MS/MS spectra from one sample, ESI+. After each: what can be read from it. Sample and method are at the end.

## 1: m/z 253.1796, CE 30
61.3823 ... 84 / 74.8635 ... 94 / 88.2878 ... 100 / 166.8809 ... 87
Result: The ion is C15H25O3+. This scan alone may not settle the call. Some main peaks are unassigned, so the spectrum may be mixed. The spectrum may be mixed. Retention time: 481 s.

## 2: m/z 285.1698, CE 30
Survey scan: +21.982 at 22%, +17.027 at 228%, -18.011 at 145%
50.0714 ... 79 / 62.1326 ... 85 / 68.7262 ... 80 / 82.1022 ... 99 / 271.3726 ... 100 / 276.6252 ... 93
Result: Ion formula probably C15H25O5+. Another ion of the same compound would help confirm this. Some main peaks are unassigned, so the spectrum may be mixed. Retention time: 478 s.

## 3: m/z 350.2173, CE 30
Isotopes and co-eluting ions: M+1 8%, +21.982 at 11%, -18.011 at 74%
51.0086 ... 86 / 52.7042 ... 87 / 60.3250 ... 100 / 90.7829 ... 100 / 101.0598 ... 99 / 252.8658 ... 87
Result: Ion formula probably C16H32NO7+. Another ion of the same compound would help confirm this. Some main peaks are unassigned, so the spectrum may be mixed. Retention time: 479 s.

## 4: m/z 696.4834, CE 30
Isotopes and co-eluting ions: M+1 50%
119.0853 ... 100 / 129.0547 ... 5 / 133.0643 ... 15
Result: Ranked ion formulas (unconfirmed): C42H66NO7+ 0.78. Under C42H66NO7+: fragments: 133.0643 C9H9O+, 129.0547 C6H9O3+, 119.0853 C9H11+. Retention time: 479 s.

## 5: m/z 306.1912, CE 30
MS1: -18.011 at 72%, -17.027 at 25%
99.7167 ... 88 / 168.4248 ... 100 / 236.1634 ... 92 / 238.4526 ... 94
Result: The ion is C14H28NO6+. This scan alone may not settle the call. Some main peaks are unassigned, so the spectrum may be mixed. Retention time: 482 s.

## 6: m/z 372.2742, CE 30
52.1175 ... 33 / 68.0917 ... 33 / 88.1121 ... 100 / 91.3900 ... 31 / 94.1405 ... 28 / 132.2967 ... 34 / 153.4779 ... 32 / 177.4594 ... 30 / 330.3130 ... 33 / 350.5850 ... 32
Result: The ion is C20H38NO5+. This scan alone may not settle the call. Some main peaks are unassigned, so the spectrum may be mixed. The spectrum may be mixed. Retention time: 481 s.

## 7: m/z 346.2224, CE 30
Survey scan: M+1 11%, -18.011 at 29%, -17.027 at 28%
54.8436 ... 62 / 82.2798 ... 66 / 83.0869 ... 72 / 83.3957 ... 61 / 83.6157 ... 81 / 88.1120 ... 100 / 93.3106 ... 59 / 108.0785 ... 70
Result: Ion formula probably C17H32NO6+. This scan alone may not settle the call. Some main peaks are unassigned, so the spectrum may be mixed. Retention time: 479 s.

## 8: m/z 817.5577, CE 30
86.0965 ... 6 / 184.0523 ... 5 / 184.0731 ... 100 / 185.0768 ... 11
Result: Ion formula probably C47H79NO8P+. Retention time: 482 s.

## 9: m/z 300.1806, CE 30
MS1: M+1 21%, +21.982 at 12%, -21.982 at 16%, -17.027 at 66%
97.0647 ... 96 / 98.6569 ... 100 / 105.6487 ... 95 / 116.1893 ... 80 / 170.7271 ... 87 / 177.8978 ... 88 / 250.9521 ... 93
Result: Ion formula probably C15H26NO5+. Some main peaks are unassigned, so the spectrum may be mixed. Retention time: 479 s.

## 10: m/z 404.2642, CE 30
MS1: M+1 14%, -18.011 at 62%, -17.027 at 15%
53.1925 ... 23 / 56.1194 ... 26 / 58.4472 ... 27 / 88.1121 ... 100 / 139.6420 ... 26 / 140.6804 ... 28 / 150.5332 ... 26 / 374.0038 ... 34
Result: Ion formula probably C20H38NO7+. This scan alone may not settle the call. Some main peaks are unassigned, so the spectrum may be mixed. Retention time: 479 s.

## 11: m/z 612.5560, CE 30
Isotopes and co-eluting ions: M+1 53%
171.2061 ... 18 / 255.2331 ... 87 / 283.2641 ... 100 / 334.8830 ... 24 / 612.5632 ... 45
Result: Ion formula probably C37H74NO5+. Retention time: 481 s.

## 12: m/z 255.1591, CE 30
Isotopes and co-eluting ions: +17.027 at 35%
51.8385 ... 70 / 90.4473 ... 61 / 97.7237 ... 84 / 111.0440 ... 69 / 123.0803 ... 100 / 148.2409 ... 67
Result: Ion formula probably C14H23O4+. This scan alone may not settle the call. Some main peaks are unassigned, so the spectrum may be mixed. Retention time: 483 s.

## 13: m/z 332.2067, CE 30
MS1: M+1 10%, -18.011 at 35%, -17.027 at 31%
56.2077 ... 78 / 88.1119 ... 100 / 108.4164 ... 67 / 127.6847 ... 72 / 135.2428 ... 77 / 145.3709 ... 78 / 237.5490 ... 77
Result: Ion formula probably C16H30NO6+. This scan alone may not settle the call. Some main peaks are unassigned, so the spectrum may be mixed. Retention time: 481 s.

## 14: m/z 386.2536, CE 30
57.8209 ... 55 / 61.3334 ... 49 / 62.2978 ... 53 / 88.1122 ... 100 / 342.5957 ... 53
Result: Ion formula probably C20H36NO6+. This scan alone may not settle the call. Some main peaks are unassigned, so the spectrum may be mixed. The spectrum may be mixed. Retention time: 482 s.

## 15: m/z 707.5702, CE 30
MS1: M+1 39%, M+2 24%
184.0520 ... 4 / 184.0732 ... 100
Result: A weak lead: LPC 30:1 or its isomer PC O-30:1, C38H76NO7P, [M+NH4]+. Retention time: 478 s.
Peaks: 184.0732 = C5H15NO4P+

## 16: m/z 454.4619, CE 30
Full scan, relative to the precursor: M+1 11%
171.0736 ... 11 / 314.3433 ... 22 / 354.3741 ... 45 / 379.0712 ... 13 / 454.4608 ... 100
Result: Ion formula probably C29H60NO2+. Retention time: 479 s.

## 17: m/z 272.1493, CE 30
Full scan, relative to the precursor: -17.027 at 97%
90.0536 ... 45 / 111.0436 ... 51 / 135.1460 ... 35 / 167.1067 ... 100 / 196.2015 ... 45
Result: The ion is C13H22NO5+. This scan alone may not settle the call. Retention time: 482 s.
Peaks: 167.1067 = C10H15O2+ | 111.0436 = C6H7O2+

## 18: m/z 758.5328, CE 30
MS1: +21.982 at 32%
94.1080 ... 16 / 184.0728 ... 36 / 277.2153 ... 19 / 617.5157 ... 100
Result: Ion formula probably C41H77NO9P+. Retention time: 481 s.

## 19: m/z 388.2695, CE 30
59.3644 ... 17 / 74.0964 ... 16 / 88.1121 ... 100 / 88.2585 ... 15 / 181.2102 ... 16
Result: Ion formula probably C20H38NO6+. This scan alone may not settle the call. The spectrum may be mixed. Retention time: 479 s.
Peaks: 88.1121 = C5H14N+ | 74.0964 = C4H12N+

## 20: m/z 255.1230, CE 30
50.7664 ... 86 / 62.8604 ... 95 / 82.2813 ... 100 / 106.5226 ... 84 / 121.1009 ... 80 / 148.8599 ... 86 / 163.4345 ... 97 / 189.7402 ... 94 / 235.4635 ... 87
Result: Ion formula probably C13H19O5+. This scan alone may not settle the call. Some main peaks are unassigned, so the spectrum may be mixed. The spectrum may be mixed. Retention time: 481 s.

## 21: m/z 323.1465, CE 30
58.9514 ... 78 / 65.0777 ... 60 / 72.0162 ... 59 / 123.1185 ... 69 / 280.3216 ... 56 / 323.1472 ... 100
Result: Ion formula probably C15H24NaO6+. Another ion of the same compound would help confirm this. Some main peaks are unassigned, so the spectrum may be mixed. The spectrum may be mixed. Retention time: 478 s.

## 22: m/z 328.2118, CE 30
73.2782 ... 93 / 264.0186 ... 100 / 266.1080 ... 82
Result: Ion formula probably C17H30NO5+. This scan alone may not settle the call. Some main peaks are unassigned, so the spectrum may be mixed. The spectrum may be mixed. Retention time: 481 s.

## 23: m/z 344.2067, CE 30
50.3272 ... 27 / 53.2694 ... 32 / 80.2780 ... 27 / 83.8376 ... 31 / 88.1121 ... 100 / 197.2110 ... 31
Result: Ion formula probably C17H30NO6+. Another ion of the same compound would help confirm this. Some main peaks are unassigned, so the spectrum may be mixed. The spectrum may be mixed. Retention time: 479 s.

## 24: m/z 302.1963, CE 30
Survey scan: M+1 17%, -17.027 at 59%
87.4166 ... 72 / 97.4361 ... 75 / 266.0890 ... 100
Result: Ion formula probably C15H28NO5+. This scan alone may not settle the call. Some main peaks are unassigned, so the spectrum may be mixed. Retention time: 482 s.

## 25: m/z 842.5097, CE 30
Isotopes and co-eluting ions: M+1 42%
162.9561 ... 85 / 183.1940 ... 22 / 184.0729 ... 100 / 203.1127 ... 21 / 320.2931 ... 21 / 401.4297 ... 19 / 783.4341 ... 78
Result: Likely the lipid PC 38:7 (C46H78NO8P, [M+K]+). Another ion of the same compound would help confirm this. Retention time: 481 s.
Peaks: 783.4341 = C43H69KO8P+ loss of C3H9N | 162.9561 = C2H5KO4P+

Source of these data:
Species: Caenorhabditis elegans
Acquired on: Thermo Orbitrap ID-X Tribrid
Genotype: osm-8(dr170) mutant
Time: day 1 adult
Material: whole worms (day 1 adults)
Medium: NGM plates with OP50, 51 mM NaCl
Method: positive mode lipidomics, C18
This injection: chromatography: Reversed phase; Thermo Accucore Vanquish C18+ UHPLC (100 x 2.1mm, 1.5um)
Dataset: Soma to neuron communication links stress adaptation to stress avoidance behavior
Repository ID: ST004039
